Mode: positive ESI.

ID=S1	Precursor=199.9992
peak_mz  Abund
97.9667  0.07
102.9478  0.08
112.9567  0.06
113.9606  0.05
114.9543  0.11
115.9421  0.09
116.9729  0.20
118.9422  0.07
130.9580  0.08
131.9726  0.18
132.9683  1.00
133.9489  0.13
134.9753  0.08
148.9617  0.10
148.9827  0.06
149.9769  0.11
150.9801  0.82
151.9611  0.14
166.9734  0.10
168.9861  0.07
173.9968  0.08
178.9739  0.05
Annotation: Reads as inorganic or metal-containing ion. This scan alone may not settle the call. Confidence 0.78. Elutes at 12.5 min.

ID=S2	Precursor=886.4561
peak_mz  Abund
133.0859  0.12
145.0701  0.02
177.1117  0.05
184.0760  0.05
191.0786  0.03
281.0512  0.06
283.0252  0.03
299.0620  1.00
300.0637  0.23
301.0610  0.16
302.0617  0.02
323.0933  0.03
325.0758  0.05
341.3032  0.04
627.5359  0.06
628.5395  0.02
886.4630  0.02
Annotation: Reads as siloxane background ion. Confidence 0.95. Elutes at 7.3 min.

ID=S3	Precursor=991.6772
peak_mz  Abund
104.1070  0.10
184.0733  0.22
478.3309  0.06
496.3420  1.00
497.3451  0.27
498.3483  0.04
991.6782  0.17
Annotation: Best ion formula, uncertain: C48H101N2O14P2+. This scan alone may not settle the call. Confidence 0.87. Elutes at 6.6 min.
Peak formulas, by exact mass: 104.1070: C5H14NO+; 991.6782: C48H101N2O14P2+ precursor

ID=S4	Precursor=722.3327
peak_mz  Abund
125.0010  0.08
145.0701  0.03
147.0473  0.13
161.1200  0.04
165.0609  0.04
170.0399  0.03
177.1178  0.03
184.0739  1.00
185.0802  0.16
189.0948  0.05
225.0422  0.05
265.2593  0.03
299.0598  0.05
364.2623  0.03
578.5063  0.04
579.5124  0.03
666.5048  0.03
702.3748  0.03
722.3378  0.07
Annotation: Unassigned. Elutes at 9.5 min.

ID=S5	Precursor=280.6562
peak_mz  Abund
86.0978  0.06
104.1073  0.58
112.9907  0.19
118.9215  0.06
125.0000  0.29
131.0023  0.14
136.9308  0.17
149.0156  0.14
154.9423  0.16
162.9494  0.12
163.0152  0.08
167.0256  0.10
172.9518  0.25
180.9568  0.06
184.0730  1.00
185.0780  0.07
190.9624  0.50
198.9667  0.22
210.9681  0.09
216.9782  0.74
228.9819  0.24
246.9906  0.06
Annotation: Unknown. Elutes at 6.7 min.

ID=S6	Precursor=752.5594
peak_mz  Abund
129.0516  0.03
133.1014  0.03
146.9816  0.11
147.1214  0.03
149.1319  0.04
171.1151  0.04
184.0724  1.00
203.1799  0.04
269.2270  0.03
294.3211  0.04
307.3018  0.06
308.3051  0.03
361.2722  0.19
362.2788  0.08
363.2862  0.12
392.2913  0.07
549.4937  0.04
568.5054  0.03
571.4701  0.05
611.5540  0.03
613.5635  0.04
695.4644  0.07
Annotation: Best ion formula, uncertain: C43H79NO7P+. Elutes at 9.2 min.
Peak formulas, by exact mass: 171.1151: C13H15+; 184.0724: C5H15NO4P+; 203.1799: C15H23+; 307.3018: C21H39O+; 361.2722: C23H37O3+; 363.2862: C23H39O3+; 571.4701: C37H63O4+ (C6H16NO3P lost)

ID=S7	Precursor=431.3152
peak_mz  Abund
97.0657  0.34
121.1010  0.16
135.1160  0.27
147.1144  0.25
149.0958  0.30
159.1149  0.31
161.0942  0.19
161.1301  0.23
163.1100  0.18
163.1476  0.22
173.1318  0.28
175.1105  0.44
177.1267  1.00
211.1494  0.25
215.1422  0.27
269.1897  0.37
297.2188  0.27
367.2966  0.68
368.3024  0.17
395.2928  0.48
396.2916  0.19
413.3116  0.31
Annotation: [M+H]+ of C27H42O4, probably CC(CCCC(C)C1CCC2C3C(O)CC4=CC(=O)CCC4(C)C3CCC12C)C(=O)O. Class: Steroids and steroid derivatives. Confidence 0.81. Elutes at 6.4 min.
Structure candidates for C27H42O4 [M+H]+, most likely first: CC(CCCC(C)C1CCC2C3C(O)CC4=CC(=O)CCC4(C)C3CCC12C)C(=O)O 81%; CC(CCCC(C)C1CCC2C3CCC4=CC(=O)C(O)CC4(C)C3CCC12C)C(=O)O 7%; something else 12%
Peak formulas, by exact mass: 97.0657: C6H9O+; 121.1010: C9H13+; 135.1160: C10H15+; 149.0958: C10H13O+; 159.1149: C12H15+; 161.0942: C11H13O+; 161.1301: C12H17+; 163.1100: C11H15O+; 163.1476: C12H19+; 173.1318: C13H17+; 175.1105: C12H15O+; 177.1267: C12H17O+; 211.1494: C16H19+; 215.1422: C15H19O+; 269.1897: C19H25O+ (C8H18O3 lost); 297.2188: C21H29O+ (C6H14O3 lost); 367.2966: C26H39O+ (CH2O2 + H2O lost); 395.2928: C27H39O2+ (2 H2O lost)

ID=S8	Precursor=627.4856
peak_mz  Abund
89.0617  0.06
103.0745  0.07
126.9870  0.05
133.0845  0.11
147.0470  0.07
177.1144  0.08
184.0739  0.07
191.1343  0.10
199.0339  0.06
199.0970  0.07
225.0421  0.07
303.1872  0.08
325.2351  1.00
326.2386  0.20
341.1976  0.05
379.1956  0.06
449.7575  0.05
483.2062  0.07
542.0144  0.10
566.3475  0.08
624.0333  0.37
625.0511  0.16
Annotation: Best ion formula, uncertain: C34H68NaO8+. This scan alone may not settle the call. Confidence 0.73. Elutes at 7.1 min.
Peak formulas, by exact mass: 103.0745: C5H11O2+; 126.9870: CH3O7+; 199.0970: C10H15O4+

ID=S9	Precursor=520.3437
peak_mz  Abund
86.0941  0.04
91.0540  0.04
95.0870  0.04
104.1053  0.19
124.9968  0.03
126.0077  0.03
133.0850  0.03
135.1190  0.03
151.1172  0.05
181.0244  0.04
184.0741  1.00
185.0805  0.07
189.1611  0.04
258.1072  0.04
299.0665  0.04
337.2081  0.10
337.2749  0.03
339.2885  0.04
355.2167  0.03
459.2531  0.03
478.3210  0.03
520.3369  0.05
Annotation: Probably LPC 18:2, C26H50NO7P, as [M+H]+. Confidence 0.76. Elutes at 7.4 min.
Peak formulas, by exact mass: 91.0540: C7H7+; 104.1053: C5H14NO+; 181.0244: C5H10O5P+; 189.1611: C14H21+; 258.1072: C8H21NO6P+; 520.3369: C26H51NO7P+ precursor

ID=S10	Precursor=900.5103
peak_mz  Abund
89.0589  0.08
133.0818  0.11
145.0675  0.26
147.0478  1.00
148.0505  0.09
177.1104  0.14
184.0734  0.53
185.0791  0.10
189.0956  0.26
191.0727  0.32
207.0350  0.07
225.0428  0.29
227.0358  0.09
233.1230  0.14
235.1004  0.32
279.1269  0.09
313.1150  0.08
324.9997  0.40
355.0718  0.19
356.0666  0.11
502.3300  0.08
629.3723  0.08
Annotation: Fragments with one fitting formula: 89.0589 C4H9O2+. Elutes at 8.0 min.

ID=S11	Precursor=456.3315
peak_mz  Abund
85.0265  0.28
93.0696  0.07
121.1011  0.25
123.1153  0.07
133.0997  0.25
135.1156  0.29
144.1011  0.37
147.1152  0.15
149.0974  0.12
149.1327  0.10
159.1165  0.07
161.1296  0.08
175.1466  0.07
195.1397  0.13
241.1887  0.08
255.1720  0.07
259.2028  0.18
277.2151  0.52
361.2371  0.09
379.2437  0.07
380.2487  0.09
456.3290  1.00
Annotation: Best ion formula, uncertain: C25H46NO6+. Confidence 0.80. Elutes at 5.4 min.
Peak formulas, by exact mass: 85.0265: C4H5O2+; 93.0696: C7H9+; 121.1011: C9H13+; 123.1153: C9H15+; 133.0997: C10H13+; 135.1156: C10H15+; 144.1011: C7H14NO2+; 147.1152: C11H15+; 149.0974: C10H13O+; 149.1327: C11H17+; 159.1165: C12H15+; 175.1466: C13H19+; 277.2151: C18H29O2+ (C7H17NO4 lost); 361.2371: C22H33O4+ (C3H13NO2 lost); 379.2437: C22H35O5+ (C3H11NO lost); 456.3290: C25H46NO6+ precursor

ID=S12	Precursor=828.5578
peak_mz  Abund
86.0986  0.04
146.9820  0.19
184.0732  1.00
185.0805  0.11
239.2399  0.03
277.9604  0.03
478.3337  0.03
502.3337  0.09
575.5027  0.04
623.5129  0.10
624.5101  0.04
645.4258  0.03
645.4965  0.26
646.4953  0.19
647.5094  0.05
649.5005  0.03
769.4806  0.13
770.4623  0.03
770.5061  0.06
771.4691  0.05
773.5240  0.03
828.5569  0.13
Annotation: Best ion formula, uncertain: C46H80NNaO8P+. This scan alone may not settle the call. Confidence 0.66. Elutes at 7.6 min.
Peak formulas, by exact mass: 185.0805: C9H13O4+; 769.4806: C43H71NaO8P+ (C3H9N lost); 828.5569: C46H80NNaO8P+ precursor

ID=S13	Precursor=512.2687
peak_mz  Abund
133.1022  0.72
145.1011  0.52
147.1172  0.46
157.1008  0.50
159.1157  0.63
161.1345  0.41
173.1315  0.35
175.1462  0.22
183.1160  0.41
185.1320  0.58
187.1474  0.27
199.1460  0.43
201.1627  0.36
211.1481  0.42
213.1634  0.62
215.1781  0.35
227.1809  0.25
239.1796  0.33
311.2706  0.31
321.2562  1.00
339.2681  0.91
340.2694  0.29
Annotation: Best ion formula, uncertain: C26H42NO7S+. Class: Steroids and steroid derivatives. Confidence 0.67. Elutes at 5.0 min.
Structure candidates for C26H41NO7S [M+H]+, most likely first: CC(CCC(=O)NCC(=O)O)C1CCC2C3CC=C4CC(OS(=O)(=O)O)CCC4(C)C3CCC12C 13%; something else 87%
Peak formulas, by exact mass: 145.1011: C11H13+; 147.1172: C11H15+; 157.1008: C12H13+; 159.1157: C12H15+; 161.1345: C9H21S+; 173.1315: C13H17+; 175.1462: C13H19+; 183.1160: C14H15+; 185.1320: C14H17+; 187.1474: C14H19+; 199.1460: C15H19+; 201.1627: C15H21+; 211.1481: C16H19+; 213.1634: C16H21+; 215.1781: C16H23+; 311.2706: C23H35+

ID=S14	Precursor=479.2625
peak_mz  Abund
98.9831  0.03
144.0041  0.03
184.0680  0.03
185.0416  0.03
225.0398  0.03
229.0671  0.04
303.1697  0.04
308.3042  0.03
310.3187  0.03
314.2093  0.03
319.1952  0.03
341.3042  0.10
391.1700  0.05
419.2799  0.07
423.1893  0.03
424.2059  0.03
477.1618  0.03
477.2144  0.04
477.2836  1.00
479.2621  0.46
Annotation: Composition C24H40NaO8+; not identified further. Another ion of the same compound would help confirm this. Much of the strong signal is not assigned to this ion. Elutes at 7.0 min.

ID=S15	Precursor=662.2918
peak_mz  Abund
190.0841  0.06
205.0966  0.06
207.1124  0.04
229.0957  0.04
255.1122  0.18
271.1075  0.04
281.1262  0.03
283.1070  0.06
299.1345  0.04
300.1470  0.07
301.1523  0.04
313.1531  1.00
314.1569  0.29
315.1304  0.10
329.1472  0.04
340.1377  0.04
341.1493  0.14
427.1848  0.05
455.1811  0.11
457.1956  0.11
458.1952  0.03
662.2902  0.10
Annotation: Candidate ion formulas, none certain: C30H49NO13P+ 0.12. Elutes at 6.2 min.

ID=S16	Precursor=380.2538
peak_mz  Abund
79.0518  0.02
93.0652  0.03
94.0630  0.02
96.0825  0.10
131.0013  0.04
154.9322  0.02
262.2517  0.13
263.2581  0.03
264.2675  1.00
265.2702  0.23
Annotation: Best ion formula, uncertain: C18H39NO5P+. This scan alone may not settle the call. Elutes at 5.8 min.

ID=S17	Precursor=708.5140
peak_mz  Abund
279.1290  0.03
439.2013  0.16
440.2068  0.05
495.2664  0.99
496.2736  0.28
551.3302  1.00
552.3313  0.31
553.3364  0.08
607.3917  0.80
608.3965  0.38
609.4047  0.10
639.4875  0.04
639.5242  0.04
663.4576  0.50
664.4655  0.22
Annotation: Precursor loses C2H7N to 663.4576. Candidate ion formulas, none certain: C37H75NO9P+ 0.18. Elutes at 10.7 min.

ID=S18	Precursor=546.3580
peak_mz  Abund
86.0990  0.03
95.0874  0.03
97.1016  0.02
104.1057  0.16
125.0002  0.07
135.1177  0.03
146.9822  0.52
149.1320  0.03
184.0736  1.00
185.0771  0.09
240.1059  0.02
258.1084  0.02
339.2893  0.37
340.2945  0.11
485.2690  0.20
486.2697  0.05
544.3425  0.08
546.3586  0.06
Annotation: Ion C28H53NO7P+, likely [M+H]+ of C28H52NO7P; structure open. Class: Glycerophospholipids. Confidence 0.84. Elutes at 6.6 min.
Peak formulas, by exact mass: 104.1057: C5H14NO+; 125.0002: C2H6O4P+; 146.9822: C4H4O4P+; 339.2893: C21H39O3+; 546.3586: C28H53NO7P+ precursor

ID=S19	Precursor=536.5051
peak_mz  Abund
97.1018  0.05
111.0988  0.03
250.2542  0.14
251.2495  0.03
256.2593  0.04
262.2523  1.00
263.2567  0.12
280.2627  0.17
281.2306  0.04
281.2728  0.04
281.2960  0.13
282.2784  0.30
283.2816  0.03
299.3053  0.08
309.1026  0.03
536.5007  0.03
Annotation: A weak lead: Cer 34:2;O2, C34H65NO3, [M+H]+. Confidence 0.53. Elutes at 10.0 min.
Peak formulas, by exact mass: 97.1018: C7H13+; 250.2542: C17H32N+; 262.2523: C18H32N+; 280.2627: C18H34NO+; 282.2784: C18H36NO+; 536.5007: C34H66NO3+ precursor

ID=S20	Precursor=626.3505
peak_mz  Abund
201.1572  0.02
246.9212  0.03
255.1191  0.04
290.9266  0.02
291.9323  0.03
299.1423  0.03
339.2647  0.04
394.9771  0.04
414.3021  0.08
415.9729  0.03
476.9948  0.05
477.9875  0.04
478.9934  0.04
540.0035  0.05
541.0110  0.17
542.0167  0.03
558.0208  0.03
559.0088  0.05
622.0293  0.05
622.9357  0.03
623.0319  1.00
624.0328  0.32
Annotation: Best ion formula, uncertain: C32H52NO11+. This scan alone may not settle the call. Much of the strong signal is not assigned to this ion. Elutes at 4.4 min.

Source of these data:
Source: Homo sapiens
MS platform: maXis
Material: plasma
Project: S aureus infection biomarkers
